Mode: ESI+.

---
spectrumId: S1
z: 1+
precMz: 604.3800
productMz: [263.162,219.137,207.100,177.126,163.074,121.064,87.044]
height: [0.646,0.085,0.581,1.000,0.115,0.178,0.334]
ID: Likely Cc1cc(CCC(=O)OCCOCCOCCOC(=O)CCc2cc(C)c(O)c(C(C)(C)C)c2)cc(C(C)(C)C)c1O (C34H50O8, [M+NH4]+). Likely class: Benzene and substituted derivatives. (p = 0.85). RT = 709 s.
Peak assignments: m/z 263.162 C16H23O3+ (*CCOC(=O)CCc1cc(C)c(O)c(C(C)(C)C)c1); m/z 219.137 C14H19O2+ (*C(=O)CCc1cc(C)c(O)c(C(C)(C)C)c1); m/z 207.100 C12H15O3+; m/z 177.126 C12H17O+ (*Cc1cc(C)c(O)c(C(C)(C)C)c1); m/z 163.074 C10H11O2+; m/z 121.064 C8H9O+; m/z 87.044 C4H7O2+
Structure candidates for C34H50O8 [M+NH4]+, most likely first: Cc1cc(CCC(=O)OCCOCCOCCOC(=O)CCc2cc(C)c(O)c(C(C)(C)C)c2)cc(C(C)(C)C)c1O: 85%; not listed: 15%

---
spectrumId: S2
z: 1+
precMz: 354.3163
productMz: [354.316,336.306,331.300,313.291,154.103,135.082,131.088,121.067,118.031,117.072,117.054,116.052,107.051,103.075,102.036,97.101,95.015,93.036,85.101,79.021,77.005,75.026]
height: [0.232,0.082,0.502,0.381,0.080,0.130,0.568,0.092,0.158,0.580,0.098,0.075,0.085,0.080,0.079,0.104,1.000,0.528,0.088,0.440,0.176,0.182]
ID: Fragments with one fitting formula: 117.054 C5H9O3+, 103.075 C5H11O2+, 97.101 C7H13+, 85.101 C6H13+. RT = 694 s

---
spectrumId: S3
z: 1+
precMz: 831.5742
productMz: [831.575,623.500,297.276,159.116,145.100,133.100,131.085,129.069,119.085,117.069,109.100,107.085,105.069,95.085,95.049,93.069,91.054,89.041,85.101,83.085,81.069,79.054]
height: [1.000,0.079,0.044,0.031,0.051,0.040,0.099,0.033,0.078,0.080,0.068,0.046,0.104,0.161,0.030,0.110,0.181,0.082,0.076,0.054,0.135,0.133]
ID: Fragments with one fitting formula: 159.116 C12H15+, 145.100 C11H13+, 133.100 C10H13+, 131.085 C10H11+, 129.069 C10H9+, 119.085 C9H11+, 117.069 C9H9+, 109.100 C8H13+, 107.085 C8H11+, 105.069 C8H9+, 95.085 C7H11+, 95.049 C6H7O+, 93.069 C7H9+, 91.054 C7H7+, 85.101 C6H13+, 83.085 C6H11+, 81.069 C6H9+, 79.054 C6H7+. RT = 697 s

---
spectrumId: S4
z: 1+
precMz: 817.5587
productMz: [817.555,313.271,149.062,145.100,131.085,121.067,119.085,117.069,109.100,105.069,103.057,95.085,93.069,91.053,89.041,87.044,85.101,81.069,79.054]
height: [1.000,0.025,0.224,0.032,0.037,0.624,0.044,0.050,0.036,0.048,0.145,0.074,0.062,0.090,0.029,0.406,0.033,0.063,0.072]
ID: Fragments with one fitting formula: 145.100 C11H13+, 131.085 C10H11+, 119.085 C9H11+, 117.069 C9H9+, 109.100 C8H13+, 105.069 C8H9+, 95.085 C7H11+, 93.069 C7H9+, 91.053 C7H7+, 87.044 C4H7O2+, 85.101 C6H13+, 81.069 C6H9+, 79.054 C6H7+. RT = 689 s

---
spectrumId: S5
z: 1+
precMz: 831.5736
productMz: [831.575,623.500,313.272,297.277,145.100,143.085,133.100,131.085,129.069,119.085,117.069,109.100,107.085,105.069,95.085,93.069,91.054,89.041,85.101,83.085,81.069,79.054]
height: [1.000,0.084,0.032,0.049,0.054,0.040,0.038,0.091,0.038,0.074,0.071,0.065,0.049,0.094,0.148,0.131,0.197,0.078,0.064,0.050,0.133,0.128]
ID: Fragments with one fitting formula: 145.100 C11H13+, 143.085 C11H11+, 133.100 C10H13+, 131.085 C10H11+, 129.069 C10H9+, 119.085 C9H11+, 117.069 C9H9+, 109.100 C8H13+, 107.085 C8H11+, 105.069 C8H9+, 95.085 C7H11+, 93.069 C7H9+, 91.054 C7H7+, 85.101 C6H13+, 83.085 C6H11+, 81.069 C6H9+, 79.054 C6H7+. RT = 709 s

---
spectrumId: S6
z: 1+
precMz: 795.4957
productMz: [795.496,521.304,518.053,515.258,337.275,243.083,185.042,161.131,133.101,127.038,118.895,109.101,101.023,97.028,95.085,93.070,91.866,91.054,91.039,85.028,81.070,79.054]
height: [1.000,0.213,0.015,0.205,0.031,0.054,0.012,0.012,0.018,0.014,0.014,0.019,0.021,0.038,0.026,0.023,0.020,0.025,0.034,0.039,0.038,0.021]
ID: Fragments with one fitting formula: 161.131 C12H17+, 127.038 C6H7O3+, 101.023 C4H5O3+, 97.028 C5H5O2+, 95.085 C7H11+, 93.070 C7H9+, 91.054 C7H7+, 91.039 C3H7O3+, 85.028 C4H5O2+, 81.070 C6H9+, 79.054 C6H7+. RT = 712 s

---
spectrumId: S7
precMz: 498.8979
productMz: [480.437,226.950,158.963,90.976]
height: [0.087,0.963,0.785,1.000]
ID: Likely salt cluster ion: C7H3O10F6Na6+. (p = 0.96). RT = 712 s

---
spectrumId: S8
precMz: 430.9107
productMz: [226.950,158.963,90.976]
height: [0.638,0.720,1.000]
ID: Likely salt cluster ion: C6H6O12Na7+. (p = 0.84). RT = 694 s

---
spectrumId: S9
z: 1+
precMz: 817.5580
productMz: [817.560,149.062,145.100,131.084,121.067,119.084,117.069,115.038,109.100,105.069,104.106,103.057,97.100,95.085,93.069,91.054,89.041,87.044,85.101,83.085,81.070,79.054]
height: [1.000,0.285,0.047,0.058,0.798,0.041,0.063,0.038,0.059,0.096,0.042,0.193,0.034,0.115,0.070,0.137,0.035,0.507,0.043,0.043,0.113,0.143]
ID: Fragments with one fitting formula: 145.100 C11H13+, 131.084 C10H11+, 119.084 C9H11+, 117.069 C9H9+, 109.100 C8H13+, 105.069 C8H9+, 104.106 C5H14NO+, 95.085 C7H11+, 93.069 C7H9+, 91.054 C7H7+, 87.044 C4H7O2+, 85.101 C6H13+, 83.085 C6H11+, 81.070 C6H9+, 79.054 C6H7+. RT = 708 s

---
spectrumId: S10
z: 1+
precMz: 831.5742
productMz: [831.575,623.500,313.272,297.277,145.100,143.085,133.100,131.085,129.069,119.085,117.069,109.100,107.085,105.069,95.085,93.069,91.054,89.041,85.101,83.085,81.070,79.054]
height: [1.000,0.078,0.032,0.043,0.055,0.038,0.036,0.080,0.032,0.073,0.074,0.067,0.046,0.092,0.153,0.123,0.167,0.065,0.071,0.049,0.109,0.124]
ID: Fragments with one fitting formula: 145.100 C11H13+, 143.085 C11H11+, 133.100 C10H13+, 131.085 C10H11+, 129.069 C10H9+, 119.085 C9H11+, 117.069 C9H9+, 109.100 C8H13+, 107.085 C8H11+, 105.069 C8H9+, 95.085 C7H11+, 93.069 C7H9+, 91.054 C7H7+, 85.101 C6H13+, 83.085 C6H11+, 81.070 C6H9+, 79.054 C6H7+. RT = 691 s

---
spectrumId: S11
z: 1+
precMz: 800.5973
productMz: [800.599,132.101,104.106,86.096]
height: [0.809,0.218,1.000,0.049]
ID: Ion formula probably C48H82NO8+. RT = 689 s.
Peak assignments: m/z 800.599 C48H82NO8+ precursor; m/z 132.101 C6H14NO2+; m/z 104.106 C5H14NO+; m/z 86.096 C5H12N+

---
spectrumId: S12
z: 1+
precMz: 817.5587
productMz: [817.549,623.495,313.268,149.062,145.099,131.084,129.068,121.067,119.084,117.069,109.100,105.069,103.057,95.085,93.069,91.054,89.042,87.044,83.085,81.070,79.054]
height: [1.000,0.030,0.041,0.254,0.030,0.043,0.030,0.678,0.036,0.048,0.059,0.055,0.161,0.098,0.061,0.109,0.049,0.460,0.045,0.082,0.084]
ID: Fragments with one fitting formula: 117.069 C9H9+, 109.100 C8H13+, 105.069 C8H9+, 95.085 C7H11+, 93.069 C7H9+, 91.054 C7H7+, 87.044 C4H7O2+, 83.085 C6H11+, 81.070 C6H9+, 79.054 C6H7+. RT = 696 s

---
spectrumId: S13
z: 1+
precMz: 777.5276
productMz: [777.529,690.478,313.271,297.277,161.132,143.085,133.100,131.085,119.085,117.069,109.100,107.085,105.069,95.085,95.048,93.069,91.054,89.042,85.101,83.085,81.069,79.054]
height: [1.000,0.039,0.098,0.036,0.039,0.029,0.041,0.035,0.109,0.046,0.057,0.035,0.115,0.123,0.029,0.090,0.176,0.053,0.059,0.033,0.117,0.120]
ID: Fragments with one fitting formula: 161.132 C12H17+, 143.085 C11H11+, 133.100 C10H13+, 131.085 C10H11+, 119.085 C9H11+, 117.069 C9H9+, 109.100 C8H13+, 107.085 C8H11+, 105.069 C8H9+, 95.085 C7H11+, 95.048 C6H7O+, 93.069 C7H9+, 91.054 C7H7+, 85.101 C6H13+, 83.085 C6H11+, 81.069 C6H9+, 79.054 C6H7+. RT = 691 s

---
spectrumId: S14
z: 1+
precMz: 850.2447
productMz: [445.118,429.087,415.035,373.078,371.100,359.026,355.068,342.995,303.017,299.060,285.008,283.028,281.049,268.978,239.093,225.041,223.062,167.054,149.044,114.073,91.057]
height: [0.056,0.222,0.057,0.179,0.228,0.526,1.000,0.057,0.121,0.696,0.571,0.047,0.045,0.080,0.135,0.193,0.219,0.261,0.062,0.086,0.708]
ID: Reads as siloxane background ion. (p = 0.95). RT = 693 s

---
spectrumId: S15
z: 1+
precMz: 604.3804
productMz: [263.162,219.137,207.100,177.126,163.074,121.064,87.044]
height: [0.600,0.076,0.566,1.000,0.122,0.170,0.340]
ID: Likely Cc1cc(CCC(=O)OCCOCCOCCOC(=O)CCc2cc(C)c(O)c(C(C)(C)C)c2)cc(C(C)(C)C)c1O (C34H50O8, [M+NH4]+). Likely class: Benzene and substituted derivatives. (p = 0.85). RT = 691 s.
Peak assignments: m/z 263.162 C16H23O3+ (*CCOC(=O)CCc1cc(C)c(O)c(C(C)(C)C)c1); m/z 219.137 C14H19O2+ (*C(=O)CCc1cc(C)c(O)c(C(C)(C)C)c1); m/z 207.100 C12H15O3+; m/z 177.126 C12H17O+ (*Cc1cc(C)c(O)c(C(C)(C)C)c1); m/z 163.074 C10H11O2+; m/z 121.064 C8H9O+; m/z 87.044 C4H7O2+
Structure candidates for C34H50O8 [M+NH4]+, most likely first: Cc1cc(CCC(=O)OCCOCCOCCOC(=O)CCc2cc(C)c(O)c(C(C)(C)C)c2)cc(C(C)(C)C)c1O: 85%; not listed: 15%

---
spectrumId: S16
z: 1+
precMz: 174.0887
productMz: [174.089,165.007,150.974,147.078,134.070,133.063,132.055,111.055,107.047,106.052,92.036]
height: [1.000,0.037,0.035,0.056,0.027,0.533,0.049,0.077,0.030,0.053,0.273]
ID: Mass differences fit HCN to 147.078. Fragments with one fitting formula: 134.070 C7H8N3+, 132.055 C7H6N3+. RT = 692 s

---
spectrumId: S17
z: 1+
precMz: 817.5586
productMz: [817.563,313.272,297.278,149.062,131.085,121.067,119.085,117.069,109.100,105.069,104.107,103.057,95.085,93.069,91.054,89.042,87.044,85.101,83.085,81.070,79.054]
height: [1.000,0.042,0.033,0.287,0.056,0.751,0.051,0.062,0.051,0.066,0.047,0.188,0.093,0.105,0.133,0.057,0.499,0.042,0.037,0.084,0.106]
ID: Fragments with one fitting formula: 131.085 C10H11+, 119.085 C9H11+, 117.069 C9H9+, 109.100 C8H13+, 105.069 C8H9+, 104.107 C5H14NO+, 95.085 C7H11+, 93.069 C7H9+, 91.054 C7H7+, 87.044 C4H7O2+, 85.101 C6H13+, 81.070 C6H9+, 79.054 C6H7+. RT = 702 s

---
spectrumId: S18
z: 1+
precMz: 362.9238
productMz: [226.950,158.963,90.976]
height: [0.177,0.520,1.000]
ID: Reads as inorganic or metal-containing ion. (p = 0.80). RT = 701 s

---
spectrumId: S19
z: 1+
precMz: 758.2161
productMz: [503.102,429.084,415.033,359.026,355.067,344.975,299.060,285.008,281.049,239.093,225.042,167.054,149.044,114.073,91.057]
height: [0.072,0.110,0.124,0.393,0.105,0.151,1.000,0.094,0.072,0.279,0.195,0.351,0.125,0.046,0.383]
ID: Reads as siloxane background ion. (p = 0.95). RT = 711 s

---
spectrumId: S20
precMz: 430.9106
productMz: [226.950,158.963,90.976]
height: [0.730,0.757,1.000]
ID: Likely salt cluster ion: C6H6O12Na7+. (p = 0.84). RT = 701 s

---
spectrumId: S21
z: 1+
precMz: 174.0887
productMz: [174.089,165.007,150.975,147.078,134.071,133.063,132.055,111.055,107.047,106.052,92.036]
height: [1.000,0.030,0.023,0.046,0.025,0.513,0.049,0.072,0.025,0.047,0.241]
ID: Fragments with one fitting formula: 132.055 C7H6N3+. RT = 700 s

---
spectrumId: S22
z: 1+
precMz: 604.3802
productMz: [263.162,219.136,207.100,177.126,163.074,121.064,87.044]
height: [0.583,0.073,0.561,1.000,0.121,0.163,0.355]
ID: Likely Cc1cc(CCC(=O)OCCOCCOCCOC(=O)CCc2cc(C)c(O)c(C(C)(C)C)c2)cc(C(C)(C)C)c1O (C34H50O8, [M+NH4]+). Likely class: Benzene and substituted derivatives. (p = 0.85). RT = 703 s.
Peak assignments: m/z 263.162 C16H23O3+ (*CCOC(=O)CCc1cc(C)c(O)c(C(C)(C)C)c1); m/z 219.136 C14H19O2+ (*C(=O)CCc1cc(C)c(O)c(C(C)(C)C)c1); m/z 207.100 C12H15O3+; m/z 177.126 C12H17O+ (*Cc1cc(C)c(O)c(C(C)(C)C)c1); m/z 163.074 C10H11O2+; m/z 121.064 C8H9O+; m/z 87.044 C4H7O2+
Structure candidates for C34H50O8 [M+NH4]+, most likely first: Cc1cc(CCC(=O)OCCOCCOCCOC(=O)CCc2cc(C)c(O)c(C(C)(C)C)c2)cc(C(C)(C)C)c1O: 85%; not listed: 15%

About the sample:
Source given for the study: environmental samples
Acquired on: Q Exactive
Preparation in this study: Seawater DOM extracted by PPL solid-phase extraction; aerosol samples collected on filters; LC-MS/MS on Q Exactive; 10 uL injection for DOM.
Extract: PPL solid-phase extraction
Bloom: 3
Material: seawater dissolved organic matter
Setting: BEAST 2018 mesocosm experiment
Dataset: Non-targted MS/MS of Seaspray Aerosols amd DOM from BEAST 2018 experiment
